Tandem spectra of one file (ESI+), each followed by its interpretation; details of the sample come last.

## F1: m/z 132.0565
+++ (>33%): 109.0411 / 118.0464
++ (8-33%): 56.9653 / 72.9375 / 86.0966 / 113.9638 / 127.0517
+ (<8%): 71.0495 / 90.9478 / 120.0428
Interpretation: Low-mass fragments fit 71.0495 C4H7O+. It comes off at 1.0 min.

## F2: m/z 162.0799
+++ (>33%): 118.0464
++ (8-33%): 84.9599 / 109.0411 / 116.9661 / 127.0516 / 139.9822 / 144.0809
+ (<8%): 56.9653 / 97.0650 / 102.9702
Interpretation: Unassigned. It comes off at 1.0 min.

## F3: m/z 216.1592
+++ (>33%): 95.0492 [C6H7O+] / 121.0649 [C8H9O+] / 156.1021 [C8H14NO2+] / 170.1541 [C10H20NO+] / 174.1128 [C8H16NO3+] / 180.1384 [C11H18NO+] / 181.0862 / 216.1600 [C11H22NO3+ precursor]
++ (8-33%): 81.0701 [C6H9+] / 111.0806 [C7H11O+]
Interpretation: C11H22NO3+; most likely C11H21NO3 as [M+H]+. No structure assigned. Confidence 0.89. It comes off at 1.1 min.
Candidates for C11H21NO3 [M+H]+, with the chance of each: CCC=CCCCNC(C(=O)O)C(C)O 6%; Ala-C8:0, CCCCCCCC(=O)NC(C)C(=O)O 4%; 2-[methyl(octanoyl)amino]acetic acid, CCCCCCCC(=O)N(C)CC(=O)O 3%; something else 87%

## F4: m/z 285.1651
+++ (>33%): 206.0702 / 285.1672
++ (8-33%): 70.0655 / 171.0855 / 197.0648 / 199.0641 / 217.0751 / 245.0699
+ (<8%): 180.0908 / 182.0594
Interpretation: Low-mass fragments fit 70.0655 C4H8N+. It comes off at 1.0 min.

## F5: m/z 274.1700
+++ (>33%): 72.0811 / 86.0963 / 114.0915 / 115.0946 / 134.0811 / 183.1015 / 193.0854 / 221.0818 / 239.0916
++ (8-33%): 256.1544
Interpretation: Low-mass fragments fit 114.0915 C6H12NO+, 72.0811 C4H10N+. It comes off at 1.0 min.

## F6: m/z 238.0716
+++ (>33%): 114.0551 [C5H8NO2+] / 142.0500 [C6H8NO3+] / 203.0911
++ (8-33%): 84.0446 [C4H6NO+] / 111.0441 [C6H7O2+] / 164.0704 [C9H10NO2+] / 166.0863 [C9H12NO2+] / 192.0660 [C10H10NO3+] / 215.0593 / 220.1327
Interpretation: Tentatively O=C(CN1C(=O)CCC1C(=O)O)c1ccco1 (C11H11NO5, [M+H]+). Confidence 0.53. It comes off at 1.1 min.
Candidates for C11H11NO5 [M+H]+, with the chance of each: O=C(CN1C(=O)CCC1C(=O)O)c1ccco1 53%; something else 47%

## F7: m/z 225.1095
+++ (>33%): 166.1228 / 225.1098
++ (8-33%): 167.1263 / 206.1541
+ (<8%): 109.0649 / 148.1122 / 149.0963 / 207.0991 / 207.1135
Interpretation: Ion formula probably C10H18NaO4+. Much of the strong signal is not assigned to this ion. It comes off at 1.1 min.

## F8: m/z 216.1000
+++ (>33%): 121.0649 [C8H9O+]
++ (8-33%): 81.0701 [C6H9+] / 96.0445 [C5H6NO+] / 111.0805 [C7H11O+] / 138.0914 / 156.1020 / 170.1542 / 189.0439 / 198.1123 / 216.1027 [C13H14NO2+ precursor]
Interpretation: C13H14NO2+; most likely C13H13NO2 as [M+H]+. No structure assigned. Confidence 0.76. It comes off at 0.9 min.

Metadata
Organism: Homo sapiens
Mass spectrometer: Q Exactive
Run details: clinical group: healthy; material: feces; extract: ethanol-water (9:1); method: C18 positive ESI, Q Exactive
Project: Amerindians UrbanizationGradient
Keywords: feces, urine, skin, urban
Accession: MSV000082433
